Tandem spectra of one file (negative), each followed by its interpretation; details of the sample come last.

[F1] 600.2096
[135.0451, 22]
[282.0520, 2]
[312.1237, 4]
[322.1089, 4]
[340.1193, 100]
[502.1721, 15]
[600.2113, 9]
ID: Formula candidates: C30H34NO12- 0.57; C31H38NO7S2- 0.23. The first would be C30H35NO12 as [M-H]-. If C30H34NO12-: fragments: 502.1721 C25H28NO10-, 340.1193 C19H18NO5-, 322.1089 C19H16NO4-, 135.0451 C8H7O2-. CE 27.5.

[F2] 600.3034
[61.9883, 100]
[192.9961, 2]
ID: Formula candidates: C26H50NO12S- 0.10. CE 27.5.

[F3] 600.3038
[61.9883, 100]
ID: Formula candidates: C29H46NO12- 0.32. CE 27.5.

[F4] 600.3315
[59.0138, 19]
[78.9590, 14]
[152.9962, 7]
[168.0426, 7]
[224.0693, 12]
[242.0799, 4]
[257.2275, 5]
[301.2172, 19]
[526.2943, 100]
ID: Formula candidates: C30H51NO9P- 0.85. The first would be C30H52NO9P as [M-H]-. If C30H51NO9P-: fragment formulas: 526.2943 C27H45NO7P-, 301.2172 C20H29O2-, 257.2275 C19H29-, 224.0693 C7H15NO5P-, 168.0426 C4H11NO4P-, 152.9962 C3H6O5P-, 78.9590 O3P-, 59.0138 C2H3O2-. CE 27.5.

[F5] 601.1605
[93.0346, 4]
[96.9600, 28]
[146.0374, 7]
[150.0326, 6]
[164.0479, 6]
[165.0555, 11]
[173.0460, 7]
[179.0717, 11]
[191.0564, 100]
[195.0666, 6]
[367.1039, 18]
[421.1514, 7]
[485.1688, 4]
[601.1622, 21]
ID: Formula candidates: C26H33O14S- 0.08. CE 27.5.

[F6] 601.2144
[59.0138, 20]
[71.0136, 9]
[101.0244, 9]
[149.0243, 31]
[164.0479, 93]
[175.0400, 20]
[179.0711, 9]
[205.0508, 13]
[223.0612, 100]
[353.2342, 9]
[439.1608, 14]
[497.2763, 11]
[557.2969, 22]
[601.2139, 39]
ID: Best ion formula, uncertain: C27H37O15-. Confidence 0.65. CE 27.5.
Peak assignments: m/z 59.0138 C2H3O2- | m/z 71.0136 C3H3O2- | m/z 101.0244 C4H5O3- | m/z 149.0243 C8H5O3- | m/z 164.0479 C9H8O3-• | m/z 175.0400 C10H7O3- | m/z 179.0711 C10H11O3- | m/z 205.0508 C11H9O4- | m/z 223.0612 C11H11O5- | m/z 353.2342 C20H33O5- | m/z 439.1608 C21H27O10- | m/z 601.2139 precursor

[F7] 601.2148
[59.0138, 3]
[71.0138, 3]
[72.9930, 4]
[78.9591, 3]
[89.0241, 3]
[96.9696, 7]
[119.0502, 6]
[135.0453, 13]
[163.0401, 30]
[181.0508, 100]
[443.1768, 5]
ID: Likely formula C27H38O15 ([M-H]-, ion C27H37O15-). Confidence 0.86. CE 27.5.
Peak assignments: m/z 119.0502 C8H7O- | m/z 135.0453 C8H7O2- | m/z 163.0401 C9H7O3- | m/z 181.0508 C9H9O4- | m/z 443.1768 C17H31O13-

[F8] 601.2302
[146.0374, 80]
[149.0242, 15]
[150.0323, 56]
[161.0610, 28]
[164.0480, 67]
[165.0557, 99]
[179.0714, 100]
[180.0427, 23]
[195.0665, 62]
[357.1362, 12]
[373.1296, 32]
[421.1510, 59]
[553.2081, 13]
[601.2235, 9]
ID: Formula candidates: C31H37O12- 0.63. The first would be C31H38O12 as [M-H]-. If C31H37O12-: fragments: 553.2081 C30H33O10-, 421.1510 C21H25O9-, 373.1296 C20H21O7-, 357.1362 C20H21O6-, 195.0665 C10H11O4-, 179.0714 C10H11O3-, 165.0557 C9H9O3-, 161.0610 C10H9O2-, 149.0242 C8H5O3-. CE 27.5.

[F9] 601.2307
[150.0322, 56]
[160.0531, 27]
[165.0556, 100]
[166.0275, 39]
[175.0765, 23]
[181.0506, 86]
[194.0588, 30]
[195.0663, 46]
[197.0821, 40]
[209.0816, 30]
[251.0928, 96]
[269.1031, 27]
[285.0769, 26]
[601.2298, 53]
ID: Formula candidates: C31H37O12- 0.28. CE 27.5.

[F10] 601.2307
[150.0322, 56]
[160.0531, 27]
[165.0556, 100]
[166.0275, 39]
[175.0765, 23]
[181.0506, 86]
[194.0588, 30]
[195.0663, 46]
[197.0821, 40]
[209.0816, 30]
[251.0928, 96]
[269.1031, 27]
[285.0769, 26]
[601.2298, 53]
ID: Formula candidates: C31H37O12- 0.28. CE 27.5.

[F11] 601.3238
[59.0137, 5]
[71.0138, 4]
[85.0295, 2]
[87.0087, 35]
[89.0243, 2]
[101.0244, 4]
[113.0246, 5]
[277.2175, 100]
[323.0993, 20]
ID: Best ion formula, uncertain: C30H49O12-. Confidence 0.81. CE 27.5.
Peak assignments: m/z 59.0137 C2H3O2- | m/z 71.0138 C3H3O2- | m/z 87.0087 C3H3O3- | m/z 113.0246 C5H5O3- | m/z 277.2175 C18H29O2- | m/z 323.0993 C12H19O10-

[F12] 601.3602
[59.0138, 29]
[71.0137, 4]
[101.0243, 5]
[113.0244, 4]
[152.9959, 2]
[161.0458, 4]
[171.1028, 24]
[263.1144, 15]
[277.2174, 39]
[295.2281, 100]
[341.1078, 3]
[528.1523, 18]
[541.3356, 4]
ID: Formula candidates: C31H53O11- 0.79. If C31H53O11-: main product ions: 295.2281 C18H31O3-, 277.2174 C18H29O2-, 263.1144 C11H19O7-, 171.1028 C9H15O3-, 113.0244 C5H5O3-, 101.0243 C4H5O3-, 71.0137 C3H3O2-, 59.0138 C2H3O2-. CE 27.5.

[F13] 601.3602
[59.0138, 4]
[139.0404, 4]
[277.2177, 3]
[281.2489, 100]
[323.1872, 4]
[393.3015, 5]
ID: Best ion formula, uncertain: C31H53O11-. Confidence 0.68. CE 27.5.
Peak assignments: m/z 281.2489 C18H33O2- | m/z 393.3015 C24H41O4-

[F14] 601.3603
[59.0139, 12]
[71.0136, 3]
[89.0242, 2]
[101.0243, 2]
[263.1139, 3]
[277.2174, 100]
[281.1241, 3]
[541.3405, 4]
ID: Likely formula C30H52O9 ([M+HCOO]-, ion C31H53O11-). Confidence 0.73. CE 27.5.
Peak assignments: m/z 59.0139 C2H3O2- | m/z 277.2174 C18H29O2- | m/z 541.3405 C29H49O9- (C2H4O2 lost)

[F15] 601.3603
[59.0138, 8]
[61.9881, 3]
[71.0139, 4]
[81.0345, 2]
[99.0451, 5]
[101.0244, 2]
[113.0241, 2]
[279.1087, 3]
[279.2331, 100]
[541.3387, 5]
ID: Formula candidates: C31H53O11- 0.74; C32H49N4O7- 0.19. If C31H53O11-: main product ions: 541.3387 C29H49O9-, 279.2331 C18H31O2-, 99.0451 C5H7O2-, 71.0139 C3H3O2-, 59.0138 C2H3O2-. CE 27.5.

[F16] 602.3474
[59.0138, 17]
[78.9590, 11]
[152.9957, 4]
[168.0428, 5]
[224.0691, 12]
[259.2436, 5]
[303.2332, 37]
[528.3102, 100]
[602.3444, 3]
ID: Probably LPC 20:4, C28H50NO7P, as [M+CH3COO]-. Confidence 0.79. CE 27.5.
Peak assignments: m/z 59.0138 C2H3O2- | m/z 78.9590 O3P- | m/z 168.0428 C4H11NO4P- | m/z 224.0691 C7H15NO5P- | m/z 259.2436 C19H31- | m/z 303.2332 C20H31O2- | m/z 528.3102 C27H47NO7P- (C3H6O2 lost) | m/z 602.3444 precursor

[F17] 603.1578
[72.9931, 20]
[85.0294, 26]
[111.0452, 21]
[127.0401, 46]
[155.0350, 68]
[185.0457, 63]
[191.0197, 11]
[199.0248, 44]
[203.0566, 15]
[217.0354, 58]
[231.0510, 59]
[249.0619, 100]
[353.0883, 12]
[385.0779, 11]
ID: Best ion formula, uncertain: C25H31O17-. Confidence 0.51. CE 27.5.
Peak assignments: m/z 72.9931 C2HO3- | m/z 85.0294 C4H5O2- | m/z 111.0452 C6H7O2- | m/z 127.0401 C6H7O3- | m/z 155.0350 C7H7O4- | m/z 185.0457 C8H9O5- | m/z 191.0197 C6H7O7- | m/z 199.0248 C8H7O6- | m/z 203.0566 C8H11O6- | m/z 217.0354 C8H9O7- | m/z 231.0510 C9H11O7- | m/z 249.0619 C9H13O8- | m/z 353.0883 C16H17O9- | m/z 385.0779 C16H17O11-

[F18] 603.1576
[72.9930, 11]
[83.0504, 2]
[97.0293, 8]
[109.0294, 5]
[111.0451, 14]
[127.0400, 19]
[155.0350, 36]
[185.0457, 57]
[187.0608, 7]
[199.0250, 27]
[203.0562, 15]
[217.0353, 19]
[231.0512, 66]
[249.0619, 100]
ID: Best ion formula, uncertain: C25H31O17-. Confidence 0.51. CE 27.5.
Peak assignments: m/z 72.9930 C2HO3- | m/z 97.0293 C5H5O2- | m/z 109.0294 C6H5O2- | m/z 111.0451 C6H7O2- | m/z 127.0400 C6H7O3- | m/z 155.0350 C7H7O4- | m/z 185.0457 C8H9O5- | m/z 187.0608 C8H11O5- | m/z 199.0250 C8H7O6- | m/z 203.0562 C8H11O6- | m/z 217.0353 C8H9O7- | m/z 231.0512 C9H11O7- | m/z 249.0619 C9H13O8-

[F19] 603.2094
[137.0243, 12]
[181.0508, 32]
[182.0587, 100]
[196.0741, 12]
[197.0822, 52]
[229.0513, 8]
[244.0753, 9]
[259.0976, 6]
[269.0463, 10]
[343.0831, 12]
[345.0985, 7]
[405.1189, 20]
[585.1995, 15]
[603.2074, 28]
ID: Losses from the precursor: H2O to 585.1995. Formula candidates: C30H35O13- 0.88; C31H31N4O9- 0.08. The first would be C30H36O13 as [M-H]-. If C30H35O13-: fragment formulas: 585.1995 C30H33O12-, 405.1189 C20H21O9-, 345.0985 C18H17O7-, 343.0831 C18H15O7-, 269.0463 C15H9O5-, 259.0976 C15H15O4-, 229.0513 C13H9O4-, 197.0822 C10H13O4-, 181.0508 C9H9O4-, 137.0243 C7H5O3-. CE 27.5.

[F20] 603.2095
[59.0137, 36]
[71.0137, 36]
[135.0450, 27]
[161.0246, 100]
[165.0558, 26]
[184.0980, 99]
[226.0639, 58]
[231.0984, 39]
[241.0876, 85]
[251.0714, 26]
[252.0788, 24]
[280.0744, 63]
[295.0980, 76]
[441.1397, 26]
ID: Best ion formula, uncertain: C30H35O13-. Confidence 0.81. CE 27.5.
Peak assignments: m/z 59.0137 C2H3O2- | m/z 71.0137 C3H3O2- | m/z 135.0450 C8H7O2- | m/z 161.0246 C9H5O3- | m/z 165.0558 C9H9O3- | m/z 226.0639 C14H10O3-• | m/z 241.0876 C15H13O3- | m/z 251.0714 C16H11O3- | m/z 252.0788 C16H12O3-• | m/z 280.0744 C17H12O4-• | m/z 295.0980 C18H15O4- | m/z 441.1397 C20H25O11-

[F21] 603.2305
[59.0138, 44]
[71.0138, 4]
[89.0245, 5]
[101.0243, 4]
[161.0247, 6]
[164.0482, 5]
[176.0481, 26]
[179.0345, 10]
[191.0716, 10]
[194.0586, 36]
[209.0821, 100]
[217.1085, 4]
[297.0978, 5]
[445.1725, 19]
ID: Formula candidates: C27H39O15- 0.81. If C27H39O15-: fragments: 445.1725 C20H29O11-, 297.0978 C14H17O7-, 217.1085 C10H17O5-, 209.0821 C11H13O4-, 191.0716 C11H11O3-, 179.0345 C9H7O4-, 161.0247 C9H5O3-, 101.0243 C4H5O3-, 89.0245 C3H5O3-, 71.0138 C3H3O2-, 59.0138 C2H3O2-. CE 27.5.

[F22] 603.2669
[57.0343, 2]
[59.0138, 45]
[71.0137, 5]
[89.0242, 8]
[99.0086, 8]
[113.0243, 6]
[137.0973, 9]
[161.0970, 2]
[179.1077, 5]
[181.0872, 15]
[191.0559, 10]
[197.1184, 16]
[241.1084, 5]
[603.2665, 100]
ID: Best ion formula, uncertain: C28H43O14-. Confidence 0.80. CE 27.5.
Peak assignments: m/z 57.0343 C3H5O- | m/z 59.0138 C2H3O2- | m/z 71.0137 C3H3O2- | m/z 89.0242 C3H5O3- | m/z 99.0086 C4H3O3- | m/z 113.0243 C5H5O3- | m/z 137.0973 C9H13O- | m/z 161.0970 C11H13O- | m/z 179.1077 C11H15O2- | m/z 181.0872 C10H13O3- | m/z 191.0559 C7H11O6- | m/z 197.1184 C11H17O3- | m/z 241.1084 C12H17O5- | m/z 603.2665 precursor

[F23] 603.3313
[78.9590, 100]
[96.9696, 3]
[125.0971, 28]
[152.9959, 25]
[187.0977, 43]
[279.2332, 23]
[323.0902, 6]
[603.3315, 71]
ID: Best ion formula, uncertain: C30H52O10P-. CE 27.5.
Peak assignments: m/z 78.9590 O3P- | m/z 125.0971 C8H13O- | m/z 152.9959 C3H6O5P- | m/z 187.0977 C9H15O4- | m/z 279.2332 C18H31O2- | m/z 323.0902 C12H20O8P- | m/z 603.3315 precursor

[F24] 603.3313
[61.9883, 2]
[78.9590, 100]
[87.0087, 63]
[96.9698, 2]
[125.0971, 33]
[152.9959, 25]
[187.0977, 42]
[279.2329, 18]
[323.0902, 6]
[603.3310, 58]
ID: Best ion formula, uncertain: C30H52O10P-. CE 27.5.
Peak assignments: m/z 78.9590 O3P- | m/z 87.0087 C3H3O3- | m/z 125.0971 C8H13O- | m/z 152.9959 C3H6O5P- | m/z 187.0977 C9H15O4- | m/z 279.2329 C18H31O2- | m/z 323.0902 C12H20O8P- | m/z 603.3310 precursor

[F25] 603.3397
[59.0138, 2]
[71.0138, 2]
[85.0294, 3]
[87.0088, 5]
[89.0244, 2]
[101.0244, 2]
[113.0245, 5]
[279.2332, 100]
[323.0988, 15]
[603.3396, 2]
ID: Tentatively CCCCCC=CCC=CCCCCCCCC(=O)OCC1OC(CO)(OC2OC(CO)C(O)C(O)C2O)C(O)C1O or a related isomer (C30H52O12, [M-H]-). Likely class: Fatty Acyls. Confidence 0.53. CE 27.5.
Peak assignments: m/z 87.0088 C3H3O3- | m/z 113.0245 C5H5O3- | m/z 279.2332 C18H31O2- | m/z 323.0988 C12H19O10- | m/z 603.3396 precursor
Structure candidates for C30H52O12 [M-H]-, most likely first: CCCCCC=CCC=CCCCCCCCC(=O)OCC1OC(OC2(CO)OC(CO)C(O)C2O)C(O)C(O)C1O 0.30 | CCCCCC=CCC=CCCCCCCCC(=O)OCC1(OC2OC(CO)C(O)C(O)C2O)OC(CO)C(O)C1O 0.20 | CCCCCC=CCC=CCCCCCCCC(=O)OCC1OC(CO)(OC2OC(CO)C(O)C(O)C2O)C(O)C1O 0.13 | CCCCCC=CCC=CCCCCCCCC(=O)OC1(C2(CO)OC(CO)C(O)C2O)OC(CO)C(O)C(O)C1O 0.11 | CCCCCC=CCC=CCCCCCCCC(=O)OCC1OC(OC2OC(CO)C(O)C(O)C2O)C(O)C(O)C1O 0.06 | not listed 0.20

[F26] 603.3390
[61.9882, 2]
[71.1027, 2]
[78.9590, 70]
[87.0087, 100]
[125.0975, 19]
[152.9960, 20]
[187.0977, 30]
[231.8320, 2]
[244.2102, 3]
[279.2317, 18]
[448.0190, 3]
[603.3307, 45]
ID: Best ion formula, uncertain: C30H51O12-. Confidence 0.63. CE 27.5.
Peak assignments: m/z 87.0087 C3H3O3- | m/z 125.0975 C8H13O- | m/z 187.0977 C9H15O4-
Structure candidates for C30H52O12 [M-H]-, most likely first: CCCCCC=CCC=CCCCCCCCC(=O)OCC1(OC2OC(CO)C(O)C(O)C2O)OC(CO)C(O)C1O 0.42 | CCCCCC=CCC=CCCCCCCCC(=O)OCC1OC(CO)(OC2OC(CO)C(O)C(O)C2O)C(O)C1O 0.04 | not listed 0.54

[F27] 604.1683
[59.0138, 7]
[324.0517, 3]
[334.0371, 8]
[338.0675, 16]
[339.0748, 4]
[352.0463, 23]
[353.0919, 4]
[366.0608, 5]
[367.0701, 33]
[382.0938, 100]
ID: Formula candidates: C28H30NO14- 0.67. The first would be C28H31NO14 as [M-H]-. If C28H30NO14-: assigned ions: 382.0938 C20H16NO7-, 366.0608 C19H12NO7-, 352.0463 C18H10NO7-, 338.0675 C18H12NO6-, 59.0138 C2H3O2-. CE 27.5.

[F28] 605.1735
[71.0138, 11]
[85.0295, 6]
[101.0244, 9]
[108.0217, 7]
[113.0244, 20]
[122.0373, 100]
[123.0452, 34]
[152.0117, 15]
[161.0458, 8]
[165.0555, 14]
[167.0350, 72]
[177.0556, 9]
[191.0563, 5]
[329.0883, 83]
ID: Best ion formula, uncertain: C25H33O17-. Confidence 0.58. CE 27.5.
Peak assignments: m/z 71.0138 C3H3O2- | m/z 85.0295 C4H5O2- | m/z 101.0244 C4H5O3- | m/z 113.0244 C5H5O3- | m/z 122.0373 C7H6O2-• | m/z 123.0452 C7H7O2- | m/z 152.0117 C7H4O4-• | m/z 161.0458 C6H9O5- | m/z 165.0555 C9H9O3- | m/z 167.0350 C8H7O4- | m/z 177.0556 C10H9O3- | m/z 191.0563 C7H11O6- | m/z 329.0883 C14H17O9-

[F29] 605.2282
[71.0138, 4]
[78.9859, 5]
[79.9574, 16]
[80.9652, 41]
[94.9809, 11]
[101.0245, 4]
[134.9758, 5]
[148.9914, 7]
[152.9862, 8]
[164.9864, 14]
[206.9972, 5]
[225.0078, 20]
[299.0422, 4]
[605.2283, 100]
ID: Formula candidates: C27H41O13S- 0.54. If C27H41O13S-: fragment formulas: 299.0422 C12H11O9-, 225.0078 C6H9O7S-, 206.9972 C6H7O6S-, 164.9864 C4H5O5S-, 152.9862 C3H5O5S-, 148.9914 C4H5O4S-, 134.9758 C3H3O4S-, 101.0245 C4H5O3-, 94.9809 CH3O3S-, 80.9652 HO3S-, 78.9859 CH3O2S-, 71.0138 C3H3O2-. CE 27.5.

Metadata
Species named by the depositors: Coptis chinensis
Instrument: Q Exactive
Data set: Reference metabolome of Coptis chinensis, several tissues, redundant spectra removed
